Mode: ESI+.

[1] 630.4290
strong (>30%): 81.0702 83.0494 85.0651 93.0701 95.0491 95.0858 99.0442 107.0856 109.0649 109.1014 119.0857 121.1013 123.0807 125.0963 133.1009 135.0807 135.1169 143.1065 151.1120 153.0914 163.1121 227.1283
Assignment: Fragments with one fitting formula: 163.1121 C11H15O+, 151.1120 C10H15O+, 135.1169 C10H15+, 119.0857 C9H11+, 109.1014 C8H13+, 109.0649 C7H9O+, 107.0856 C8H11+, 99.0442 C5H7O2+, 95.0858 C7H11+, 93.0701 C7H9+, 85.0651 C5H9O+, 83.0494 C5H7O+, 81.0702 C6H9+. Formula candidates: C37H61NO5P+ (100% of fragment height). Elutes at 307 s.

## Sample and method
Acquired on: Q Exactive
Run type: blank
Data set: Homechem LCMS data
